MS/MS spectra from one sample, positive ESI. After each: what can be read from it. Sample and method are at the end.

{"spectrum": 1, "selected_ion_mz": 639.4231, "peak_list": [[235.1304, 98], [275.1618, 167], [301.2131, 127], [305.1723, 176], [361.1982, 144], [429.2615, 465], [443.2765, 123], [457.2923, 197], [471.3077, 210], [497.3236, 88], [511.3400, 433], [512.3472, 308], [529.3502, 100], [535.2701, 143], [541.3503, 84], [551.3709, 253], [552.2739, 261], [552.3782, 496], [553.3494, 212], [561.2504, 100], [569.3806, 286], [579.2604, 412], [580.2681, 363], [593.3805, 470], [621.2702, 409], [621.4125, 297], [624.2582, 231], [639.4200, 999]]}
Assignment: Candidate ion formulas, none certain: C34H59N2O9+ 0.22. Losses from the precursor: H2O to 621.4125. Observed at 8.3 min.

{"spectrum": 2, "selected_ion_mz": 627.4606, "peak_list": [[93.0704, 122, "C7H9+"], [95.0861, 160, "C7H11+"], [105.0703, 78, "C8H9+"], [107.0860, 124, "C8H11+"], [109.1015, 124, "C8H13+"], [119.0857, 91, "C9H11+"], [121.1014, 141, "C9H13+"], [131.0855, 73, "C10H11+"], [133.1012, 134, "C10H13+"], [135.1169, 109, "C10H15+"], [145.1016, 86, "C11H13+"], [147.1169, 146, "C11H15+"], [149.0964, 73, "C10H13O+"], [149.1325, 75, "C11H17+"], [159.1171, 95, "C12H15+"], [161.1324, 77, "C12H17+"], [173.1323, 82, "C13H17+"], [219.1740, 72], [257.1903, 85, "C18H25O+"], [261.2213, 80, "C18H29O+"], [275.2006, 624, "C18H27O2+"], [335.2579, 500, "C21H35O3+"], [349.2372, 288, "C21H33O4+"], [555.4036, 94], [595.2598, 76], [609.4528, 724, "C39H61O5+ (loss of H2O)"], [609.5612, 94], [627.4615, 999, "precursor"]]}
Assignment: Ion formula probably C39H63O6+. Observed at 8.0 min.

{"spectrum": 3, "precursor_charge": "1+", "selected_ion_mz": 476.3010, "peak_list": [[101.0600, 14], [101.0965, 14], [119.0706, 14], [135.0806, 127, "C9H11O+"], [161.0958, 17], [173.0962, 103, "C12H13O+"], [175.1330, 10], [191.1067, 999, "C12H15O2+ (*C(C)(C)c1ccc(OCC2CO2)cc1)"], [235.1328, 18], [253.1434, 21], [309.2061, 92, "C18H29O4+ (*C(C)(C)c1ccc(OCC(O)COCCOCCCC)cc1)"], [323.1644, 68], [433.2338, 11]]}
Assignment: Likely CCCCOCCOCC(O)COc1ccc(C(C)(C)c2ccc(OCC3CO3)cc2)cc1 (C27H38O6, [M+NH4]+). Class: Benzene and substituted derivatives. Observed at 8.1 min.
Possible structures for C27H38O6 [M+NH4]+ (probability): CCCCOCCOCC(O)COc1ccc(C(C)(C)c2ccc(OCC3CO3)cc2)cc1 (0.78) | none of these (0.22)

{"spectrum": 4, "precursor_charge": "1+", "selected_ion_mz": 766.5323, "peak_list": [[57.0707, 105, "C4H9+"], [71.0862, 336, "C5H11+"], [85.1018, 197, "C6H13+"], [87.0446, 295, "C4H7O2+"], [89.0603, 999, "C4H9O2+"], [104.1072, 33], [121.0653, 83, "C8H9O+"], [131.0708, 117, "C6H11O3+"], [133.0861, 815, "C6H13O3+"], [147.0806, 49, "C10H11O+"], [149.0962, 37], [165.0905, 101], [175.0962, 73, "C8H15O4+"], [177.1123, 289, "C8H17O4+"], [184.0733, 102, "C9H12O4+•"], [191.1069, 42, "C12H15O2+"], [209.1173, 36], [221.1382, 50, "C10H21O5+"], [235.1342, 39], [247.2056, 218, "C17H27O+"], [273.2219, 59, "C19H29O+"], [291.2000, 40], [291.2317, 396, "C19H31O2+"], [317.2496, 41, "C21H33O2+"], [335.2580, 70, "C21H35O3+"], [549.5579, 30], [746.3577, 36], [766.5320, 40, "precursor"]]}
Assignment: Tentatively CCCCCCCCCc1ccc(OCCOCCOCCOCCOCCOCCOCCOCCOCCOCCOCCOCCO)cc1 or a related isomer (C39H72O13, [M+NH4]+). Observed at 8.5 min.
Possible structures for C39H72O13 [M+NH4]+ (probability): CCCCCCCCCc1ccc(OCCOCCOCCOCCOCCOCCOCCOCCOCCOCCOCCOCCO)cc1 (0.22) | CCCCCCC(C)(C)c1ccc(OCCOCCOCCOCCOCCOCCOCCOCCOCCOCCOCCOCCO)cc1 (0.03) | none of these (0.75)

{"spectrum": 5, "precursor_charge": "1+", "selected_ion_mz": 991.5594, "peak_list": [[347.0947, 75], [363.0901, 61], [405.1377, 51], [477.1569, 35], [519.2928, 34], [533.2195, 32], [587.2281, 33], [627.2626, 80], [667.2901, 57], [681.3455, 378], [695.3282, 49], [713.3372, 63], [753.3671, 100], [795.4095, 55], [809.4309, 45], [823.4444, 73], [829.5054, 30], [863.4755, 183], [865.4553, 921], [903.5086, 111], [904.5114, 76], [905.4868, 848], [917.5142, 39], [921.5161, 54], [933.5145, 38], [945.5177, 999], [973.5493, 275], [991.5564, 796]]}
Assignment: Losses from the precursor: H2O to 973.5493, C2H6O to 945.5177. Observed at 8.2 min.

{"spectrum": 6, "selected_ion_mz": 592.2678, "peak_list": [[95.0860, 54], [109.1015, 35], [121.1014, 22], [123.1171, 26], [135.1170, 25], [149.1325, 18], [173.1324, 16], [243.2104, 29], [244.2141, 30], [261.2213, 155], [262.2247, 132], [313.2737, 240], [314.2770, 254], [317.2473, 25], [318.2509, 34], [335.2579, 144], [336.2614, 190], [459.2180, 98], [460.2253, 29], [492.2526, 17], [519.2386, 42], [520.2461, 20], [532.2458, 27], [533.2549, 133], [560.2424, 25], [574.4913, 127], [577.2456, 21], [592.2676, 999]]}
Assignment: Losses from the precursor: C5H8O4 to 460.2253. Small ions: 173.1324 C13H17+, 149.1325 C11H17+, 135.1170 C10H15+, 123.1171 C9H15+, 121.1014 C9H13+, 109.1015 C8H13+, 95.0860 C7H11+. Observed at 8.3 min.

{"spectrum": 7, "precursor_charge": "1+", "selected_ion_mz": 570.5092, "peak_list": [[60.0452, 563, "C2H6NO+"], [69.0706, 25], [81.0705, 61, "C6H9+"], [83.0861, 31], [90.0555, 45, "C3H8NO2+"], [93.0703, 27], [95.0860, 62, "C7H11+"], [97.1019, 34], [105.0701, 27], [107.0860, 32], [109.1016, 43, "C8H13+"], [119.0858, 44, "C9H11+"], [121.1016, 36], [133.1011, 50, "C10H13+"], [135.1168, 38], [245.2266, 105, "C18H29+"], [250.2524, 36], [262.2529, 488, "C18H32N+"], [263.2368, 129, "C18H31O+"], [272.2586, 135, "C16H34NO2+"], [280.2636, 524, "C18H34NO+"], [298.2740, 253, "C18H36NO2+"], [314.2697, 39], [316.2843, 53], [516.4782, 42, "C34H62NO2+ (loss of 3 H2O)"], [534.4880, 251, "C34H64NO3+ (loss of 2 H2O)"], [552.4991, 999, "C34H66NO4+ (loss of H2O)"], [570.5092, 79, "precursor"]]}
Assignment: Likely formula C34H67NO5 ([M+H]+, ion C34H68NO5+). Observed at 8.4 min.

{"spectrum": 8, "precursor_charge": "1+", "selected_ion_mz": 550.3739, "peak_list": [[75.0447, 25], [101.0602, 14], [101.0966, 12], [119.0706, 14], [131.1067, 54, "C7H15O2+"], [135.0806, 302, "C9H11O+"], [173.0963, 100, "C12H13O+"], [175.1119, 39], [184.0740, 10], [191.1067, 31], [209.1173, 29], [235.1328, 26], [253.1436, 44, "C14H21O4+"], [265.1799, 999, "C16H25O3+"], [309.2060, 119, "C18H29O4+"]]}
Assignment: [M+NH4]+ of C31H48O7; best candidate, uncertain: CCCCOCCOCC(O)COc1ccc(C(C)(C)c2ccc(OCC(O)COCCCC)cc2)cc1. Class: Benzene and substituted derivatives. Observed at 8.4 min.
Possible structures for C31H48O7 [M+NH4]+ (probability): CCCCOCCOCC(O)COc1ccc(C(C)(C)c2ccc(OCC(O)COCCCC)cc2)cc1 (0.65) | CC(C)COCCOCC(O)COc1ccc(C(C)(C)c2ccc(OCC(O)COCC(C)C)cc2)cc1 (in silico) (0.03) | none of these (0.32)

{"spectrum": 9, "precursor_charge": "1+", "selected_ion_mz": 714.5515, "peak_list": [[60.0451, 27], [69.0706, 12], [81.0704, 22], [93.0703, 12], [94.0655, 15], [95.0861, 25], [107.0860, 19], [109.1013, 15], [119.0860, 26], [121.1015, 33], [123.1170, 12], [133.1014, 22], [135.1169, 19], [233.2264, 45, "C17H29+"], [245.2265, 60, "C18H29+"], [250.2529, 74, "C17H32N+"], [254.2488, 17], [262.2530, 999, "C18H32N+"], [263.2364, 15], [272.2585, 75, "C16H34NO2+"], [280.2636, 123, "C18H34NO+"], [504.4795, 45, "C33H62NO2+"], [516.4777, 231, "C34H62NO2+"], [518.4934, 49, "C34H64NO2+"], [534.4886, 229, "C34H64NO3+"], [552.4997, 19], [573.4864, 28], [696.5445, 30]]}
Assignment: Tentatively the lipid HexCer 34:2;O3 (C40H75NO9, [M+H]+). Observed at 8.2 min.

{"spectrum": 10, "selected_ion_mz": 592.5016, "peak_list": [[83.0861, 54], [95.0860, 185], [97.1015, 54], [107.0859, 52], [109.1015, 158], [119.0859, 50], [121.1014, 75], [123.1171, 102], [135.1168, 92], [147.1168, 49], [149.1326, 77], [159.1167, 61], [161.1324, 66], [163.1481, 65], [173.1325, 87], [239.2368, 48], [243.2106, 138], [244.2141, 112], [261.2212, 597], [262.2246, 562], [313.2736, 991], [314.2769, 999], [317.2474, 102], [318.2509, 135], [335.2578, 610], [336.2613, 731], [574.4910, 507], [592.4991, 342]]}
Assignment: Losses from the precursor: H2O to 574.4910. Small ions: 173.1325 C13H17+, 163.1481 C12H19+, 161.1324 C12H17+, 159.1167 C12H15+, 149.1326 C11H17+, 135.1168 C10H15+, 123.1171 C9H15+, 121.1014 C9H13+, 119.0859 C9H11+, 109.1015 C8H13+, 107.0859 C8H11+, 97.1015 C7H13+, 95.0860 C7H11+, 83.0861 C6H11+. Observed at 8.3 min.

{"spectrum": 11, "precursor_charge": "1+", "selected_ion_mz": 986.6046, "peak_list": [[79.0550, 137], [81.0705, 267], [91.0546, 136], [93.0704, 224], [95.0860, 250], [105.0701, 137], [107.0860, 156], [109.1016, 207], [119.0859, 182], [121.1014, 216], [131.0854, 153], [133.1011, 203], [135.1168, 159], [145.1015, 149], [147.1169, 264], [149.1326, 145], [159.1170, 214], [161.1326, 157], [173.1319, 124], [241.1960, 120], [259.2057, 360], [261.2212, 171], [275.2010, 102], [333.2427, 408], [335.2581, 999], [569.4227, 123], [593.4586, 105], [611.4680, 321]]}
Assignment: Small ions: 161.1326 C12H17+, 159.1170 C12H15+, 149.1326 C11H17+, 147.1169 C11H15+, 145.1015 C11H13+, 135.1168 C10H15+, 133.1011 C10H13+, 131.0854 C10H11+, 121.1014 C9H13+, 119.0859 C9H11+, 109.1016 C8H13+, 107.0860 C8H11+, 105.0701 C8H9+, 95.0860 C7H11+, 93.0704 C7H9+, 91.0546 C7H7+, 81.0705 C6H9+, 79.0550 C6H7+. Observed at 8.2 min.

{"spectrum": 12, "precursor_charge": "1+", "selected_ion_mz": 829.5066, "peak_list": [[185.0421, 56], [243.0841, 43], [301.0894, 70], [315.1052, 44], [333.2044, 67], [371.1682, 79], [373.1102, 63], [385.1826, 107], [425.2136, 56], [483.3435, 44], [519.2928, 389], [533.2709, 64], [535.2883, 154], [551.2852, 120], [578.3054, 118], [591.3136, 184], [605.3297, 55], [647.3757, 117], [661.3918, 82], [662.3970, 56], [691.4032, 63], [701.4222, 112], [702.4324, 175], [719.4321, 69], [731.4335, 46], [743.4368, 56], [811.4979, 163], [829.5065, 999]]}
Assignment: Losses from the precursor: H2O to 811.4979. Observed at 8.4 min.

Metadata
Organism or sample type: Forsythia
Instrument: Orbitrap Fusion
Study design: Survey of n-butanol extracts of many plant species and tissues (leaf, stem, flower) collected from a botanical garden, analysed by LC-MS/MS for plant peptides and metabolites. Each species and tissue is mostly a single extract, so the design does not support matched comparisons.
Material: leaf
Setting: botanical garden, adult live plants
Dataset: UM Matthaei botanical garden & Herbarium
Tags: Plant peptides
